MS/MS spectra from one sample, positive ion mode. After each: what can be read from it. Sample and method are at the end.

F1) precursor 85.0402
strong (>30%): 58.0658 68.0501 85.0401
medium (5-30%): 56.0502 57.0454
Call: Losses from the precursor: CO to 57.0454. Fragments with one fitting formula: 57.0454 C2H5N2+. No formula scored well. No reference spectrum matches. Retention 12.0 min.

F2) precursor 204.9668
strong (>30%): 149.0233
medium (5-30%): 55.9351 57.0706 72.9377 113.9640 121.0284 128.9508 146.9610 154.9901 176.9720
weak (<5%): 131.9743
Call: Reads as inorganic or metal-containing ion. Retention 7.1 min.

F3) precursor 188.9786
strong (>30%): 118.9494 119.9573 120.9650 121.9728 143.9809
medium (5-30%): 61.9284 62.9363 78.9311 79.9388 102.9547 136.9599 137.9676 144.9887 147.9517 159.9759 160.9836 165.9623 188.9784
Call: Reads as inorganic or metal-containing ion. Retention 12.1 min.

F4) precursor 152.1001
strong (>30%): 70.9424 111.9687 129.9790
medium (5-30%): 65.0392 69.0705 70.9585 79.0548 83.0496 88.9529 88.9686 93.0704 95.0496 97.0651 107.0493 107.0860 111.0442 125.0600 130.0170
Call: No formula scored well. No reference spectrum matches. Retention 0.7 min.

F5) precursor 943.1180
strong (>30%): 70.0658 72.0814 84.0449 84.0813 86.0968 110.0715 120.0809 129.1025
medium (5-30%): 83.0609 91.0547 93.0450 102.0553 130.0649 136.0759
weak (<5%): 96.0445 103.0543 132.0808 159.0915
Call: Fragments with one fitting formula: 136.0759 C8H10NO+, 130.0649 C9H8N+, 129.1025 C6H13N2O+, 120.0809 C8H10N+, 110.0715 C5H8N3+, 102.0553 C4H8NO2+, 93.0450 C5H5N2+, 91.0547 C7H7+, 86.0968 C5H12N+, 84.0813 C5H10N+, 84.0449 C4H6NO+, 83.0609 C4H7N2+, 72.0814 C4H10N+, 70.0658 C4H8N+. Commonly read as 136.0759 (tyrosine immonium), 120.0809 (phenylalanine immonium), 110.0715 (histidine immonium), though other structures fit. No formula scored well. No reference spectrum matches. Retention 4.5 min.

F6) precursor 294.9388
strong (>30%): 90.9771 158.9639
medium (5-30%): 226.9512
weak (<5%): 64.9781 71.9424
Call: Reads as inorganic or metal-containing ion. Retention 11.5 min.

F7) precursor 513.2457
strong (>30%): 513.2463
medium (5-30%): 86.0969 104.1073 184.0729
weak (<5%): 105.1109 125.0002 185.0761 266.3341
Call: Fragments with one fitting formula: 104.1073 C5H14NO+, 86.0969 C5H12N+. Commonly read as 104.1073 (choline), though other structures fit. No formula scored well. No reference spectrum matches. Retention 5.2 min.

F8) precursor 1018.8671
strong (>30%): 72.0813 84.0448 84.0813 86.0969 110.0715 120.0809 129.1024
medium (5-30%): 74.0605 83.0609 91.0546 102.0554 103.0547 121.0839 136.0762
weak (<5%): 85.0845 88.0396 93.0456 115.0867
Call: Fragments with one fitting formula: 136.0762 C8H10NO+, 129.1024 C6H13N2O+, 120.0809 C8H10N+, 110.0715 C5H8N3+, 103.0547 C8H7+, 102.0554 C4H8NO2+, 91.0546 C7H7+, 86.0969 C5H12N+, 84.0813 C5H10N+, 84.0448 C4H6NO+, 83.0609 C4H7N2+, 74.0605 C3H8NO+, 72.0813 C4H10N+. Commonly read as 136.0762 (tyrosine immonium), 120.0809 (phenylalanine immonium), 110.0715 (histidine immonium), though other structures fit. No formula scored well. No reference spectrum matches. Retention 4.8 min.

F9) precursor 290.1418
strong (>30%): 290.1425 [C13H24NO4S+ (precursor)]
medium (5-30%): 58.9956 [C2H3S+] 67.0549 [C5H7+] 86.0064 [C3H4NS+] 86.9903 [C3H3OS+] 91.0547 [C7H7+] 93.0702 [C7H9+] 97.0111 [C5H5S+] 107.0857 [C8H11+] 109.1014 [C8H13+] 132.0115 [C4H6NO2S+] 135.0806 [C9H11O+] 154.1228 [C9H16NO+] 212.1107 [C11H18NOS+] 230.1213 [C11H20NO2S+] 244.1359 258.1156 [C12H20NO3S+] 273.1147
Call: C13H24NO4S+; most likely C13H23NO4S as [M+H]+. No structure assigned. Class: Carboxylic acids and derivatives. Retention 4.0 min.
Possible structures for C13H23NO4S [M+H]+ (probability): COC(=O)CCCCCCCC1NC(C(=O)O)CS1 (in silico), p=0.19; none of these, p=0.81

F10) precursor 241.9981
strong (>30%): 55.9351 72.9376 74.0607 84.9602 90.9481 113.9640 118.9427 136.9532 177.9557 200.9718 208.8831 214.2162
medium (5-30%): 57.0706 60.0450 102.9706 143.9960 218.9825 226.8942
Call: Reads as inorganic or metal-containing ion. Retention 12.3 min.

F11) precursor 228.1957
strong (>30%): 55.0550 [C4H7+] 57.0706 [C4H9+ (piece *CCCC)] 60.0451 [C2H6NO+] 67.0549 [C5H7+] 81.0704 [C6H9+] 83.0860 [C6H11+] 95.0859 [C7H11+] 109.1014 [C8H13+] 116.9519 118.9675 119.9753 163.9648 175.1481 [C13H19+] 186.9809 193.1588 [C13H21O+]
medium (5-30%): 69.0705 [C5H9+] 117.9597 142.9911
Call: [M+H]+ of C13H25NO2, probably 1-(heptan-2-ylamino)cyclopentane-1-carboxylic acid, CCCCCC(C)NC1(C(=O)O)CCCC1. Retention 9.1 min.
Possible structures for C13H25NO2 [M+H]+ (probability): 1-(heptan-2-ylamino)cyclopentane-1-carboxylic acid, CCCCCC(C)NC1(C(=O)O)CCCC1, p=0.81; none of these, p=0.19

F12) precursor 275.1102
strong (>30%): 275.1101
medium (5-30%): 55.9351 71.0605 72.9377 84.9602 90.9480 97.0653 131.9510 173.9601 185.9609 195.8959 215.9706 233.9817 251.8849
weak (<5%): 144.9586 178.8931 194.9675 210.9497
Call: Fragments with one fitting formula: 97.0653 C6H9O+, 71.0605 C3H7N2+. No formula scored well. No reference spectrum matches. Retention 1.6 min.

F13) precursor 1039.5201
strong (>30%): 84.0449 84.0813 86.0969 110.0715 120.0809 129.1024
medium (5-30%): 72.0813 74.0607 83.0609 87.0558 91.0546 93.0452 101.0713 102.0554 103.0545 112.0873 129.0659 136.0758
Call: Fragments with one fitting formula: 136.0758 C8H10NO+, 129.1024 C6H13N2O+, 129.0659 C5H9N2O2+, 120.0809 C8H10N+, 112.0873 C5H10N3+, 110.0715 C5H8N3+, 103.0545 C8H7+, 102.0554 C4H8NO2+, 101.0713 C4H9N2O+, 93.0452 C5H5N2+, 91.0546 C7H7+, 87.0558 C3H7N2O+, 86.0969 C5H12N+, 84.0813 C5H10N+, 84.0449 C4H6NO+, 83.0609 C4H7N2+, 74.0607 C3H8NO+, 72.0813 C4H10N+. Commonly read as 136.0758 (tyrosine immonium), 120.0809 (phenylalanine immonium), 110.0715 (histidine immonium), though other structures fit. No formula scored well. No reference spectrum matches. Retention 4.5 min.

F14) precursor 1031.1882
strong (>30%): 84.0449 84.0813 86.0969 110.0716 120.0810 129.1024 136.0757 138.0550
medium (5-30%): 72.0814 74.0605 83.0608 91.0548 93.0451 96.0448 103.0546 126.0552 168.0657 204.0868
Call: Fragments with one fitting formula: 129.1024 C6H13N2O+, 126.0552 C6H8NO2+, 120.0810 C8H10N+, 110.0716 C5H8N3+, 103.0546 C8H7+, 96.0448 C5H6NO+, 93.0451 C5H5N2+, 91.0548 C7H7+, 86.0969 C5H12N+, 84.0813 C5H10N+, 84.0449 C4H6NO+, 83.0608 C4H7N2+, 74.0605 C3H8NO+, 72.0814 C4H10N+. Commonly read as 120.0810 (phenylalanine immonium), 110.0716 (histidine immonium), 91.0548 (benzyl or tropylium), though other structures fit. No formula scored well. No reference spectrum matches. Retention 5.1 min.

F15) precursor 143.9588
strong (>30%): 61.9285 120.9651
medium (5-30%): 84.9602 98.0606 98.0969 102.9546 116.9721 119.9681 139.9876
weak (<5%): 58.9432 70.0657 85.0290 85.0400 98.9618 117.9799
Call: Reads as inorganic or metal-containing ion. Retention 12.2 min.

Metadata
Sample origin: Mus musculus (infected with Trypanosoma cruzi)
Mass spectrometer: Q Exactive
Run details: extract: methanol (100%); latitude and longitude as deposited: 35.19 N, 97.44 W; treatment: vehicle; health: acute Chagas disease; material: blood plasma; method: polar C18, positive mode, Q Exactive
Title: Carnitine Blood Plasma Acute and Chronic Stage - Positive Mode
